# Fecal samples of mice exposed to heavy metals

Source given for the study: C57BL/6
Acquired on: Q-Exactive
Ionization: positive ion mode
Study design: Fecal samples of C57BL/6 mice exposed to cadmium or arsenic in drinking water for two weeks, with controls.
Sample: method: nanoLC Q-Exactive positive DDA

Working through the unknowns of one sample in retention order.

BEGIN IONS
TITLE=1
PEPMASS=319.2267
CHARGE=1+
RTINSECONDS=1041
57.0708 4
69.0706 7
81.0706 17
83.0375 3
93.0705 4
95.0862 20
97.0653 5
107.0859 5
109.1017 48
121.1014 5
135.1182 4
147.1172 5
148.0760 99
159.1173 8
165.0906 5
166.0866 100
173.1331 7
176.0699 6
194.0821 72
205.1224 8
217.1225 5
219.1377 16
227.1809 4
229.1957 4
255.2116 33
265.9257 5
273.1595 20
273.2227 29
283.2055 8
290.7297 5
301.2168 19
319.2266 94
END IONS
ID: The ion is C20H31O3+. A better scan would help confirm this. Some main peaks are unassigned, so the spectrum may be mixed.

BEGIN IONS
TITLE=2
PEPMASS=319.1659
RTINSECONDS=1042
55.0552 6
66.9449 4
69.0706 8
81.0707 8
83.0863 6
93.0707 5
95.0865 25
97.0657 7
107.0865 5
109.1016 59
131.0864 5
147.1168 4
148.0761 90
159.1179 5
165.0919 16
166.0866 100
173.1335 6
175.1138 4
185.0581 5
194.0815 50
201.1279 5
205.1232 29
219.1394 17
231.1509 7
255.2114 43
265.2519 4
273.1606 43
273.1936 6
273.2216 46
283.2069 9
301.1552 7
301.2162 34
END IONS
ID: Tentative composition C17H23N2O4+. Confidence 0.83.
Fragment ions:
  m/z 55.0552 C4H7+
  m/z 69.0706 C5H9+
  m/z 81.0707 C6H9+
  m/z 83.0863 C6H11+
  m/z 93.0707 C7H9+
  m/z 95.0865 C7H11+
  m/z 97.0657 C6H9O+
  m/z 107.0865 C8H11+
  m/z 109.1016 C8H13+
  m/z 131.0864 C10H11+
  m/z 147.1168 C11H15+
  m/z 148.0761 C9H10NO+
  m/z 159.1179 C12H15+
  m/z 165.0919 C10H13O2+
  m/z 166.0866 C9H12NO2+
  m/z 173.1335 C13H17+
  m/z 194.0815 C10H12NO3+
  m/z 201.1279 C14H17O+
  m/z 205.1232 C13H17O2+
  m/z 219.1394 C14H19O2+
  m/z 231.1509 C14H19N2O+
  m/z 273.1606 C16H21N2O2+
  m/z 301.1552 C17H21N2O3+

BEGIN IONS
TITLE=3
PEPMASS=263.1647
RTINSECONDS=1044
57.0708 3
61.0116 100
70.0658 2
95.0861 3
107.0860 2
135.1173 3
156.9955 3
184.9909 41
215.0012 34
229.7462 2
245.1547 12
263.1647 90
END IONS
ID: The ion is C16H23O3+. A better scan would help confirm this. Some main peaks are unassigned, so the spectrum may be mixed.

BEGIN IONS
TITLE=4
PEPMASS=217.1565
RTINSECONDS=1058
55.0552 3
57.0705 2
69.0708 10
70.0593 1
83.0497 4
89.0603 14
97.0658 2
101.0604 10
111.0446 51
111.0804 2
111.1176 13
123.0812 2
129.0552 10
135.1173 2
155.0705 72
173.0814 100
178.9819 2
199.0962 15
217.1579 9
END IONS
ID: The ion is C13H22NaO+. Another ion of the same compound would help confirm this. Some main peaks are unassigned, so the spectrum may be mixed.

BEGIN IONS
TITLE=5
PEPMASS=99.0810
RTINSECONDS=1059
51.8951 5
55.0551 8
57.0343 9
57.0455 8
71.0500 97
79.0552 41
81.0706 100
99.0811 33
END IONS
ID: Ion C6H11O+, likely [M+H]+ of C6H10O; structure open. Confidence 0.79.
Chance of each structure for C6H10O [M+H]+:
  13% 1-cyclopropylprop-1-en-1-ol, CC=C(O)C1CC1
  87% none of these
Fragment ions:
  m/z 55.0551 C4H7+
  m/z 57.0343 C3H5O+
  m/z 71.0500 C4H7O+
  m/z 81.0706 C6H9+
  m/z 99.0811 C6H11O+ (precursor)

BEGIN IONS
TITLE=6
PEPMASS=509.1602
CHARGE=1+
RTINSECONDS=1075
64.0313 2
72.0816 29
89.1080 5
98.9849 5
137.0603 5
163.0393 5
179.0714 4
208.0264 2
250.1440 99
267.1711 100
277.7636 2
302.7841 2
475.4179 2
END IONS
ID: Small ions: 89.1080 C4H13N2+, 72.0816 C4H10N+.

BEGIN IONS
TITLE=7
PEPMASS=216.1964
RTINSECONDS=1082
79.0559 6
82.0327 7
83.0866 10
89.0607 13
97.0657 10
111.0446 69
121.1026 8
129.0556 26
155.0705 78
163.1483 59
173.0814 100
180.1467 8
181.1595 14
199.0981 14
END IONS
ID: Tentative composition C12H26NO2+. Another ion of the same compound would help confirm this. Some main peaks are unassigned, so the spectrum may be mixed.

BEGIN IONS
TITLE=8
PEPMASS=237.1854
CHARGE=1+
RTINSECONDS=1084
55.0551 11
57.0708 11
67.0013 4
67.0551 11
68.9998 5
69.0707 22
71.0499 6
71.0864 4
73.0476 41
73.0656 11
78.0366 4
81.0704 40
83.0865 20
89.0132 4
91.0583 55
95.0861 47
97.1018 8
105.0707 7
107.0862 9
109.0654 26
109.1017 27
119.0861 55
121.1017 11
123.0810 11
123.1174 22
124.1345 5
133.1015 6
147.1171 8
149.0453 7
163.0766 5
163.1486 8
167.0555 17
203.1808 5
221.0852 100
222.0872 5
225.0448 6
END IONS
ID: Ion C15H25O2+, likely [M+H]+ of C15H24O2; structure open. Confidence 0.85.
Chance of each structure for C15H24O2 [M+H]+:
  46% 3,5-Di-tert-butyl-4-hydroxybenzyl alcohol, CC(C)(C)c1cc(CO)cc(C(C)(C)C)c1O
  5% C=C(C)C1CCC2=CC(OO)CC(C)C2(C)C1
  3% C=C1CCC(C(C)C)C2C=C(C)CCC12OO
  46% none of these
Fragment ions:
  m/z 55.0551 C4H7+
  m/z 57.0708 C4H9+
  m/z 67.0551 C5H7+
  m/z 69.0707 C5H9+
  m/z 71.0499 C4H7O+
  m/z 71.0864 C5H11+
  m/z 73.0656 C4H9O+
  m/z 81.0704 C6H9+
  m/z 83.0865 C6H11+
  m/z 95.0861 C7H11+
  m/z 97.1018 C7H13+
  m/z 105.0707 C8H9+
  m/z 107.0862 C8H11+
  m/z 109.0654 C7H9O+
  m/z 109.1017 C8H13+
  m/z 119.0861 C9H11+
  m/z 121.1017 C9H13+
  m/z 123.0810 C8H11O+
  m/z 123.1174 C9H15+
  m/z 133.1015 C10H13+
  m/z 147.1171 C11H15+
  m/z 163.1486 C12H19+

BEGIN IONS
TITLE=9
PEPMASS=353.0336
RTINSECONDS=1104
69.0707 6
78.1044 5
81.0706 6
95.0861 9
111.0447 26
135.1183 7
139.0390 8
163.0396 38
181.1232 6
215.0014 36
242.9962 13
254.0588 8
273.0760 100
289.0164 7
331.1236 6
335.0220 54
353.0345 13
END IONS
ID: Tentative composition C15H13O8S+. Confidence 0.81.
Fragment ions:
  m/z 111.0447 C6H7O2+
  m/z 139.0390 C7H7O3+
  m/z 163.0396 C9H7O3+
  m/z 215.0014 C8H7O5S+
  m/z 242.9962 C9H7O6S+
  m/z 273.0760 C15H13O5+
  m/z 289.0164 C14H9O5S+
  m/z 335.0220 C15H11O7S+
  m/z 353.0345 C15H13O8S+ (precursor)

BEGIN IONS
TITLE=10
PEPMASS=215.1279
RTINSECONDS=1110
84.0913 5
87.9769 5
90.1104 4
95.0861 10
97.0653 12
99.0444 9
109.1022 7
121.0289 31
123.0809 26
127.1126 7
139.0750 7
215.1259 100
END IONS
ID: Small ions: 127.1126 C8H15O+, 109.1022 C8H13+, 97.0653 C6H9O+, 95.0861 C7H11+.

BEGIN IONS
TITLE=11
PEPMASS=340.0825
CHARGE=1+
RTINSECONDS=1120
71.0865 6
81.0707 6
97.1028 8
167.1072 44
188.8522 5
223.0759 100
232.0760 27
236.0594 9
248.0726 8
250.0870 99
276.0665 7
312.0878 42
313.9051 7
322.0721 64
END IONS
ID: Ion C18H14NO6+, likely [M+H]+ of C18H13NO6; structure open. Confidence 0.84.
Chance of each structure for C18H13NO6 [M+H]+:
  19% O=C(O)c1ccc2c(c1)C(=O)N(C(Cc1ccccc1)C(=O)O)C2=O
  10% 3,4-bis(4-hydroxyphenyl)-1H-pyrrole-2,5-dicarboxylic acid, O=C(O)c1[nH]c(C(=O)O)c(-c2ccc(O)cc2)c1-c1ccc(O)cc1
  71% none of these
Fragment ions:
  m/z 223.0759 C15H11O2+
  m/z 232.0760 C16H10NO+
  m/z 248.0726 C16H10NO2+
  m/z 250.0870 C16H12NO2+
  m/z 276.0665 C17H10NO3+
  m/z 312.0878 C17H14NO5+
  m/z 322.0721 C18H12NO5+

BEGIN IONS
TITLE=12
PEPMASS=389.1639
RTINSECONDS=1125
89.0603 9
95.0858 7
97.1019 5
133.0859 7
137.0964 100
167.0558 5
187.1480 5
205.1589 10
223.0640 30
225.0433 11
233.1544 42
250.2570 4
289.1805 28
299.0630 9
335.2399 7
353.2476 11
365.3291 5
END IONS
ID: Ranked ion formulas (unconfirmed): C18H29O7S+, score 0.62; C20H26N2O4P+, score 0.15. Top candidate: [M+H]+ of C18H28O7S. Under C18H29O7S+: peaks explained: 289.1805 C18H25O3+, 233.1544 C15H21O2+, 225.0433 C7H13O6S+, 223.0640 C8H15O5S+, 205.1589 C14H21O+, 187.1480 C14H19+, 167.0558 C5H11O6+, 137.0964 C9H13O+, 133.0859 C6H13O3+, 97.1019 C7H13+, 95.0858 C7H11+, 89.0603 C4H9O2+.

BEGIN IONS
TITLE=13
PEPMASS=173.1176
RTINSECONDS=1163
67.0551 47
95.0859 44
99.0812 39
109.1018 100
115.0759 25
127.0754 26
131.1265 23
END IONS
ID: Ion C9H17O3+, likely [M+H]+ of C9H16O3; structure open. Confidence 0.90.
Fragment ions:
  m/z 67.0551 C5H7+
  m/z 95.0859 C7H11+
  m/z 99.0812 C6H11O+
  m/z 109.1018 C8H13+
  m/z 115.0759 C6H11O2+
  m/z 127.0754 C7H11O2+

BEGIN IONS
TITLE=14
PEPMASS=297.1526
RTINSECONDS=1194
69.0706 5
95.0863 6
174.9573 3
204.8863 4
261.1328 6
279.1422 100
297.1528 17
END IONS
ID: Precursor loses H2O to 279.1422. Ranked ion formulas (unconfirmed): C16H25O3S+, score 0.84. Top candidate: [M+H]+ of C16H24O3S. Under C16H25O3S+: main product ions: 279.1422 C16H23O2S+, 261.1328 C16H21OS+, 95.0863 C7H11+, 69.0706 C5H9+.

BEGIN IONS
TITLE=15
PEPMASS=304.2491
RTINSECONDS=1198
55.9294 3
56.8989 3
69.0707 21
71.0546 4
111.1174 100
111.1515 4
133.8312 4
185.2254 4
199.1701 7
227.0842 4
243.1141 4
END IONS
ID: Likely 2,2,4-Trimethyl-1,3-pentadienol diisobutyrate, CC(C)C(=O)OCC(C)(C)C(OC(=O)C(C)C)C(C)C (C16H30O4, [M+NH4]+). Likely class: Carboxylic acids and derivatives. Confidence 0.86.
Chance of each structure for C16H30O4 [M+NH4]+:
  86% 2,2,4-Trimethyl-1,3-pentadienol diisobutyrate, CC(C)C(=O)OCC(C)(C)C(OC(=O)C(C)C)C(C)C
  4% (3-butanoyloxy-2,2,4-trimethylpentyl) butanoate, CCCC(=O)OCC(C)(C)C(OC(=O)CCC)C(C)C
  10% none of these
Fragment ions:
  m/z 69.0707 C5H9+
  m/z 111.1174 C8H15+
  m/z 199.1701 C12H23O2+
